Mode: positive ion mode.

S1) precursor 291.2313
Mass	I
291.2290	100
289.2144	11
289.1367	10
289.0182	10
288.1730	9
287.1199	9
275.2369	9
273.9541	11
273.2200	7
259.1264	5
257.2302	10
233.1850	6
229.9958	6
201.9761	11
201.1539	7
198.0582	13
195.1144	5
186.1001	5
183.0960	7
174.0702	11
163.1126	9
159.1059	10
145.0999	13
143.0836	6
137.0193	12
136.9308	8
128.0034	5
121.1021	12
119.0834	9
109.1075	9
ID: Tentative composition C19H31O2+. A better scan would help confirm this. Observed at 9.7 min.

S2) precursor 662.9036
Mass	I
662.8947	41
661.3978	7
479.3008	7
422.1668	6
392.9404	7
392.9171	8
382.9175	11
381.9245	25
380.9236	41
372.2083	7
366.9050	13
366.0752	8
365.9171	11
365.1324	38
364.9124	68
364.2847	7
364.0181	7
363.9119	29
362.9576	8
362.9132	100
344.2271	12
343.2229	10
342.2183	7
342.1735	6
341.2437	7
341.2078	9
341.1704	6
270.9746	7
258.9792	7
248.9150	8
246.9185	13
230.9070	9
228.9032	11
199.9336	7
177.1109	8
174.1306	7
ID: Likely inorganic or metal-containing ion. A better scan would help confirm this. Observed at 9.8 min.

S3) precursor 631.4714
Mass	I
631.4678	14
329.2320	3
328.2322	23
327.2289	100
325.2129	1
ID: Tentative composition C40H64NaO4+. A better scan would help confirm this. Observed at 10.0 min.

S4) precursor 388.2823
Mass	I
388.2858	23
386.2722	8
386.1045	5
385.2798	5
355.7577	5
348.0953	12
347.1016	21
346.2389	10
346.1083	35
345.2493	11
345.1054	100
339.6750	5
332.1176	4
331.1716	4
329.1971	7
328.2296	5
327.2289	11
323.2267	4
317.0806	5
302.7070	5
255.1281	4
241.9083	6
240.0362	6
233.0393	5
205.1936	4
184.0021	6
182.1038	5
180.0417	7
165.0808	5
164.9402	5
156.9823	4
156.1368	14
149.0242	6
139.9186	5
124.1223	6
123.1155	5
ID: Tentative composition C22H39NNaO3+. This ion alone may not settle the call. Much of the strong signal is not assigned to this ion. Observed at 10.1 min.

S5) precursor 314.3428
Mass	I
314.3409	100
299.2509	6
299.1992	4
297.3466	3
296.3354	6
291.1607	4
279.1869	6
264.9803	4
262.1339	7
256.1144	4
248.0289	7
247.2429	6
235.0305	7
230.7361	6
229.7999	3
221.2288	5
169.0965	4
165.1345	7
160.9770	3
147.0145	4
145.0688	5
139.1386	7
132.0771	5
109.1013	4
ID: Tentative composition C20H44NO+. A better scan would help confirm this. Observed at 10.2 min.

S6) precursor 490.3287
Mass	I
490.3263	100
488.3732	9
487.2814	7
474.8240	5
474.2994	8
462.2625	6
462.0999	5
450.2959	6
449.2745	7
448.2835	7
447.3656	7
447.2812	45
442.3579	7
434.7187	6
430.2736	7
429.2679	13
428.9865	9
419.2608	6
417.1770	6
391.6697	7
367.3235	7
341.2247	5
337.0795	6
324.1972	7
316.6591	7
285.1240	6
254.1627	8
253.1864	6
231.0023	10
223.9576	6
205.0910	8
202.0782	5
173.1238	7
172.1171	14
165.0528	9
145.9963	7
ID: The ion is C23H50NNaO6P+. A better scan would help confirm this. Observed at 10.3 min.

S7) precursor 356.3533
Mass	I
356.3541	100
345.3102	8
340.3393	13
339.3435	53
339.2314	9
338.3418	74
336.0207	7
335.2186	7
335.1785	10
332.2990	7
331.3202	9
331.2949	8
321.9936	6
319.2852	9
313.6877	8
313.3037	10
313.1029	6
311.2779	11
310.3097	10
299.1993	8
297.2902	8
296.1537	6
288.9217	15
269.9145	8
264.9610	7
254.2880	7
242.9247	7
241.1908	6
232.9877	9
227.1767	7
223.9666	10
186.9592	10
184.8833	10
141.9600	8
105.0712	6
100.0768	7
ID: Tentative composition C22H46NO2+. Observed at 10.3 min.

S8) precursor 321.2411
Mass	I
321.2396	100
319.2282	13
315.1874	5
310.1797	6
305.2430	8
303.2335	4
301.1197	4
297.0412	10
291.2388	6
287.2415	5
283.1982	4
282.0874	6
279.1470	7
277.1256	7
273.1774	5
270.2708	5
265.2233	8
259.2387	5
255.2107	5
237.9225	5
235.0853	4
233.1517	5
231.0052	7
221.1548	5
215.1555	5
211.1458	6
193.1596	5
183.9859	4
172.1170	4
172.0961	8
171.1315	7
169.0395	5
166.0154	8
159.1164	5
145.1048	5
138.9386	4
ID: Tentative composition C20H33O3+. A better scan would help confirm this. Observed at 10.4 min.

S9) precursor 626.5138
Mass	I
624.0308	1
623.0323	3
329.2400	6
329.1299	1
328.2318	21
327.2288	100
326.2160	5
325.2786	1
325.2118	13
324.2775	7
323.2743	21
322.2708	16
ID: Tentative composition C40H68NO4+. This ion alone may not settle the call. Observed at 10.7 min.
Peak assignments: 322.2708 C20H36NO2+ | 323.2743 C24H35+ | 325.2118 C22H29O2+ | 327.2288 C22H31O2+

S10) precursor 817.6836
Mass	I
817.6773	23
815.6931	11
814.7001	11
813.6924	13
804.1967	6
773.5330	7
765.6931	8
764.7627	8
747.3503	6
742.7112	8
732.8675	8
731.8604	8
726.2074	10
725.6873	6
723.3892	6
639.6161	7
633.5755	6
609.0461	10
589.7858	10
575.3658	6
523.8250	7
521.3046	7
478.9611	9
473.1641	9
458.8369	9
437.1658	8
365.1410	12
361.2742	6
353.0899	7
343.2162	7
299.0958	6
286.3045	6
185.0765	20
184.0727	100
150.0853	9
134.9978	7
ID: Tentatively the lipid PC O-38:2 (C46H90NO7P, [M+NH4]+). Observed at 11.0 min.
Peak assignments: 184.0727 C5H15NO4P+ | 817.6773 C46H94N2O7P+ precursor

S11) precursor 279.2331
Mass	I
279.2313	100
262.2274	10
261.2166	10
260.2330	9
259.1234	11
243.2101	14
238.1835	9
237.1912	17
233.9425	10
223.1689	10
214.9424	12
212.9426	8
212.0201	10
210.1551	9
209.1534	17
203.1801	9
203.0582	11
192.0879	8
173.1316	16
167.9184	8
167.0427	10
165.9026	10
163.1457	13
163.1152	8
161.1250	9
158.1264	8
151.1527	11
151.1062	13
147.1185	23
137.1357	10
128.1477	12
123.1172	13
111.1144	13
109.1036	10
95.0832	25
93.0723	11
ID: Tentative composition C18H31O2+. Much of the strong signal is not assigned to this ion. Observed at 11.2 min.

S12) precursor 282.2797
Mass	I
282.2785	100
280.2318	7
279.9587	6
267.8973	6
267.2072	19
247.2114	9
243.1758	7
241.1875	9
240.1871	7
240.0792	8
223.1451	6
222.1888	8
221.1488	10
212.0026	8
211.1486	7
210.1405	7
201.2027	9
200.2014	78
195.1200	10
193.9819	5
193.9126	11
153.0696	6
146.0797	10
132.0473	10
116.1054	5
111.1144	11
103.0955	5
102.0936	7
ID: Likely formula C18H35NO ([M+H]+, ion C18H36NO+). Observed at 11.3 min.

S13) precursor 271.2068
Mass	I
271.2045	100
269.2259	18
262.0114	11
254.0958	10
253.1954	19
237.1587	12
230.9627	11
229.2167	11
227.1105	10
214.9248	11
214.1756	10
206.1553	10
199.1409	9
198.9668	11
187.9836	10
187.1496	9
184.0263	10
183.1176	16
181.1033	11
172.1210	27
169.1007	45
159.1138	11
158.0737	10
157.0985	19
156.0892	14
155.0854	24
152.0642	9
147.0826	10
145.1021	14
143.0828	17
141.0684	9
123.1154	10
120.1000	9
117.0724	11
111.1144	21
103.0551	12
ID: Tentative composition C19H27O+. Much of the strong signal is not assigned to this ion. Observed at 11.3 min.

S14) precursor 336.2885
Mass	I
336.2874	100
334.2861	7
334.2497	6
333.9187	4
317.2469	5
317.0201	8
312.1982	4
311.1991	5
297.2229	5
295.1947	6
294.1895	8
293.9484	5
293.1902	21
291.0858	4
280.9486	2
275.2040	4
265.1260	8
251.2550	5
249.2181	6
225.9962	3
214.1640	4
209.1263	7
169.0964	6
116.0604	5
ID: The ion is C19H39NNaO2+. This ion alone may not settle the call. Observed at 11.3 min.

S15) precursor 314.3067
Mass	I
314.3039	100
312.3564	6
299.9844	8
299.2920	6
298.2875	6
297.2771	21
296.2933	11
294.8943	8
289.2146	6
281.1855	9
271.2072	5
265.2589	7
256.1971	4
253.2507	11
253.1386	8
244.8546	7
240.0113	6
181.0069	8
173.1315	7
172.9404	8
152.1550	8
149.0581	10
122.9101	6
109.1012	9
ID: The ion is C19H40NO2+. Observed at 11.3 min.

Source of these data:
Source given for the study: mixed oral bacterial isolates
Mass spectrometer: maXis
Material: biofilm extract
Title: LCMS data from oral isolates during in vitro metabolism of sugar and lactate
Tags: oral bacteria
MassIVE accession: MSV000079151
